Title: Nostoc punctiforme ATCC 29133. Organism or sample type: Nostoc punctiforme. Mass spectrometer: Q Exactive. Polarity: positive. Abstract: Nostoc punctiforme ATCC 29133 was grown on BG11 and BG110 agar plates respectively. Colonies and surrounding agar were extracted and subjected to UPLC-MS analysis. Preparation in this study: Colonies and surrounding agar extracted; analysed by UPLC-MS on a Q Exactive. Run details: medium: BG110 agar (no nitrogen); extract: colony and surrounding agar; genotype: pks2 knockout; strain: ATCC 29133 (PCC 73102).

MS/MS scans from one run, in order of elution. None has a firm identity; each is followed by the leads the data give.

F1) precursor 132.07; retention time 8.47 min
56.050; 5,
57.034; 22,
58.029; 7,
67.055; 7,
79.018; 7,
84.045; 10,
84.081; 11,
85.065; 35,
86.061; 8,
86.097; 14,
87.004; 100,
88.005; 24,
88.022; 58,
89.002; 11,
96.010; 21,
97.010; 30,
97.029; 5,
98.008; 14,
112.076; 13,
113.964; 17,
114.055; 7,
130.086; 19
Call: No formula scored well. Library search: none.

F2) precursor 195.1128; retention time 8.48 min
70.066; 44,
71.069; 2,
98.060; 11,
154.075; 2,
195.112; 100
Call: Small ions: 98.060 C5H8NO+, 70.066 C4H8N+. No formula scored well. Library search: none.

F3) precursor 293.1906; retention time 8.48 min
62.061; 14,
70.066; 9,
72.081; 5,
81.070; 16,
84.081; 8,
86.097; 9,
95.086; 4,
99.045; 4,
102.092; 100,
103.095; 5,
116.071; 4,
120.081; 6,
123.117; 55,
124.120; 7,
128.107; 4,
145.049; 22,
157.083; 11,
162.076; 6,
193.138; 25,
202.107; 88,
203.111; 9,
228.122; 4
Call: Small ions: 123.117 C9H15+, 102.092 C5H12NO+, 86.097 C5H12N+, 84.081 C5H10N+, 81.070 C6H9+, 70.066 C4H8N+, 62.061 C2H8NO+. No formula scored well. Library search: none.

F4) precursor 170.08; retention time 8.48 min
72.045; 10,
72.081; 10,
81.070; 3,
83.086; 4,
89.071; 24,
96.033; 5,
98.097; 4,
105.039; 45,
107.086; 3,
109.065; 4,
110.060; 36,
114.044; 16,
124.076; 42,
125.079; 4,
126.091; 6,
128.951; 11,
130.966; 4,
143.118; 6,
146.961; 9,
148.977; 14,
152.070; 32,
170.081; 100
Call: Small ions: 126.091 C7H12NO+, 124.076 C7H10NO+, 110.060 C6H8NO+, 109.065 C7H9O+, 107.086 C8H11+, 98.097 C6H12N+, 89.071 C3H9N2O+, 83.086 C6H11+, 81.070 C6H9+, 72.081 C4H10N+, 72.045 C3H6NO+. No formula scored well. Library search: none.

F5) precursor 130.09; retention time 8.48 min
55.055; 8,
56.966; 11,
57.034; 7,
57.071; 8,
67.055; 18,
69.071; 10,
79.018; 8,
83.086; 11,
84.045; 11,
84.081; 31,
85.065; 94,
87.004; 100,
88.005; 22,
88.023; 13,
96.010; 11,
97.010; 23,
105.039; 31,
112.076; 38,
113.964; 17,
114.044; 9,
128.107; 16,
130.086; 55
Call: No formula scored well. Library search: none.

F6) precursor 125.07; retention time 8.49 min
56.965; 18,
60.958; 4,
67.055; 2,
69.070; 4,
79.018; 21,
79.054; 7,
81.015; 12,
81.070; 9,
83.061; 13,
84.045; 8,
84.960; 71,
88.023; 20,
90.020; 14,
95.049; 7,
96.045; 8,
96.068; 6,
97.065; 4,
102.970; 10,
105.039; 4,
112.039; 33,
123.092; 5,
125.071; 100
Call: Small ions: 97.065 C6H9O+, 96.045 C5H6NO+, 95.049 C6H7O+, 84.045 C4H6NO+, 83.061 C4H7N2+, 81.070 C6H9+, 79.054 C6H7+, 79.018 C5H3O+, 69.070 C5H9+. No formula scored well. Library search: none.

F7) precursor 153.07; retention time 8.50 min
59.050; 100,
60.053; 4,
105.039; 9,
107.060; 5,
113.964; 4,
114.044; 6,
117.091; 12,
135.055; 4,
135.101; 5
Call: Small ions: 59.050 C3H7O+. No formula scored well. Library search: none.

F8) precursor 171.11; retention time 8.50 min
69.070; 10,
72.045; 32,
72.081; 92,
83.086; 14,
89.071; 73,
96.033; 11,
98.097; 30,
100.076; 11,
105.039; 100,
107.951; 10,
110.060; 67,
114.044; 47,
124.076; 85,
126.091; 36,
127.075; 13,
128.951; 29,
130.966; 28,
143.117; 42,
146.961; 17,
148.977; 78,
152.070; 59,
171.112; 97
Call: Small ions: 89.071 C3H9N2O+, 72.081 C4H10N+. No formula scored well. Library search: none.

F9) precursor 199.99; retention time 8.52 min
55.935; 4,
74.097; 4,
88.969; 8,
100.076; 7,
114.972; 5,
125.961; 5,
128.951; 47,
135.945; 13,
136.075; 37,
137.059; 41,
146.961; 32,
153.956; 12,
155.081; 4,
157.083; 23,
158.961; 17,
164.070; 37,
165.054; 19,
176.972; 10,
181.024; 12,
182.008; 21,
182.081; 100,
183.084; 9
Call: Likely inorganic or metal-containing ion. A better scan would help confirm this. Confidence 0.78.

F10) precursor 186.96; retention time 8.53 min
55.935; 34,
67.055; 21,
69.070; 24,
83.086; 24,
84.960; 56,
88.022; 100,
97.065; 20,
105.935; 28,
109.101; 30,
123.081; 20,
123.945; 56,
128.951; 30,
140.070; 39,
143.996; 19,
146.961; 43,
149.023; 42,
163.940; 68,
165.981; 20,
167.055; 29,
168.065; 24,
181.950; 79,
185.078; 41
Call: Likely inorganic or metal-containing ion. Confidence 0.80.

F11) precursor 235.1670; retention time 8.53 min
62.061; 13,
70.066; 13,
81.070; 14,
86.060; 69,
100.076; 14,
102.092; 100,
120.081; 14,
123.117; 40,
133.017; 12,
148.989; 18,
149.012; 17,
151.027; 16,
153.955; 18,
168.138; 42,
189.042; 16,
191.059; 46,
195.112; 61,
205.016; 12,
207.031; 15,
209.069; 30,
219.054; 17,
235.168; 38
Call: Small ions: 123.117 C9H15+, 102.092 C5H12NO+, 100.076 C5H10NO+, 86.060 C4H8NO+, 81.070 C6H9+, 70.066 C4H8N+, 62.061 C2H8NO+. No formula scored well. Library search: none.

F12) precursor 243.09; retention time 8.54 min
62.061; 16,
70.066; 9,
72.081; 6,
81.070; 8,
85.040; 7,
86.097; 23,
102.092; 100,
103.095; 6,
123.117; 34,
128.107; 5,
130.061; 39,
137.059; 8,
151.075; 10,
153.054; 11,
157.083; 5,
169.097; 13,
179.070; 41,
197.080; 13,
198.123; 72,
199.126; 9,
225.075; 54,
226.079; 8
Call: Small ions: 123.117 C9H15+, 102.092 C5H12NO+, 86.097 C5H12N+, 85.040 C3H5N2O+, 81.070 C6H9+, 72.081 C4H10N+, 70.066 C4H8N+, 62.061 C2H8NO+. No formula scored well. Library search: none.

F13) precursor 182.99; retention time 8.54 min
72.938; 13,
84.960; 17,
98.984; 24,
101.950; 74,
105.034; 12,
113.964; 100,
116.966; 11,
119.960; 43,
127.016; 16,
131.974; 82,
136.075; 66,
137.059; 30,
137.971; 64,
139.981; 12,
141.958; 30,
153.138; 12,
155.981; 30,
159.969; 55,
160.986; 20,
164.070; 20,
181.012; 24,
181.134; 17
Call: Likely inorganic or metal-containing ion. Confidence 0.80.

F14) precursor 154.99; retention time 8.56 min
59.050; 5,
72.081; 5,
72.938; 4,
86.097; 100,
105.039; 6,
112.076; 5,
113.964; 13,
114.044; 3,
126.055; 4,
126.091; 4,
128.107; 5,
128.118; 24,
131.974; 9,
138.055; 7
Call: Reads as iron adduct ion (FeC4H7N2O+). A better scan would help confirm this. Confidence 0.85.

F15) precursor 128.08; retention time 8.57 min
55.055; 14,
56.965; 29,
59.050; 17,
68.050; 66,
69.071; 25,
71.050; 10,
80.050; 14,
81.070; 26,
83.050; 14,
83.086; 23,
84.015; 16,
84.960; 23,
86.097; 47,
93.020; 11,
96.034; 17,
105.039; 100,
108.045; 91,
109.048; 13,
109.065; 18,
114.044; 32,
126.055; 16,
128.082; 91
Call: Small ions: 59.050 C3H7O+. No formula scored well. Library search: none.

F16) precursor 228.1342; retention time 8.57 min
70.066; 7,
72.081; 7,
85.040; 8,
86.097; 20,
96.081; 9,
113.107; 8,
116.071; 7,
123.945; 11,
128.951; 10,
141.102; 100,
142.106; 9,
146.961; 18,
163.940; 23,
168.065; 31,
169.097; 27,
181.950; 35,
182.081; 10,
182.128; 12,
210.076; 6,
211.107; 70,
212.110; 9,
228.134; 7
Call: Small ions: 116.071 C5H10NO2+, 113.107 C6H13N2+, 96.081 C6H10N+, 86.097 C5H12N+, 85.040 C3H5N2O+, 72.081 C4H10N+, 70.066 C4H8N+. No formula scored well. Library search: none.

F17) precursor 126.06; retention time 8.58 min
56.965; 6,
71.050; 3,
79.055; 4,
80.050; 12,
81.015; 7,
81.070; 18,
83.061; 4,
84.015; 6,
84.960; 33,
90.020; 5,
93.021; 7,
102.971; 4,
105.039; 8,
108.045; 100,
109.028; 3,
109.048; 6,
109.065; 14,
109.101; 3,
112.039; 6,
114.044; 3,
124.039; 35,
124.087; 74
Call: No formula scored well. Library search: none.

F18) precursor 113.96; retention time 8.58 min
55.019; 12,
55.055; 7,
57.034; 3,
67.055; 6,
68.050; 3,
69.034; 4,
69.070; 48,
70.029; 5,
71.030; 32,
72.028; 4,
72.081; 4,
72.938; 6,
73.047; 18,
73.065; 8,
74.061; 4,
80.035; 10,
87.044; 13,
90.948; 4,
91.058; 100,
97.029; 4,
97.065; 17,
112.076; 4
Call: No formula scored well. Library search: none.

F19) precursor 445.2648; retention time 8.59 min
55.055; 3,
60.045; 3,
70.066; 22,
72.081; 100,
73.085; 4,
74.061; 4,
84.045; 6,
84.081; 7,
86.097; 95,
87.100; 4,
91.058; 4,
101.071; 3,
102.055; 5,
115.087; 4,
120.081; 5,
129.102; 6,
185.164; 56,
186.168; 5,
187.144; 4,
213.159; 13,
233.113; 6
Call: Small ions: 120.081 C8H10N+, 102.055 C4H8NO2+, 86.097 C5H12N+, 84.081 C5H10N+, 84.045 C4H6NO+, 72.081 C4H10N+, 70.066 C4H8N+. No formula scored well. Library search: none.

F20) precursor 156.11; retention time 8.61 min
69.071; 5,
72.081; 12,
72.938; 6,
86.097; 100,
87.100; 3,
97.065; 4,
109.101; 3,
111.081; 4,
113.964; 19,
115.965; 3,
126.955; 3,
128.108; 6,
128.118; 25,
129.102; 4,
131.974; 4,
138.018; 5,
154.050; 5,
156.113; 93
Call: Small ions: 86.097 C5H12N+, 72.081 C4H10N+. No formula scored well. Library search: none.

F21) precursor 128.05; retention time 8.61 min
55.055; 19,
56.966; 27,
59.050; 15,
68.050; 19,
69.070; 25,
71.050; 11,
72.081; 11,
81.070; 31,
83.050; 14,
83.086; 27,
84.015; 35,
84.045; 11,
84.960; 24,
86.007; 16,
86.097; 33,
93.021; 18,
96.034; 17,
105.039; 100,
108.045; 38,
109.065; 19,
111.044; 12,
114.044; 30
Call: Small ions: 108.045 C6H6NO+. No formula scored well. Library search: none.

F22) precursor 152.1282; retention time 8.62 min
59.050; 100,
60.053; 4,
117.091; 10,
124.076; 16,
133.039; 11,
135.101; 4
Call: No formula scored well. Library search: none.
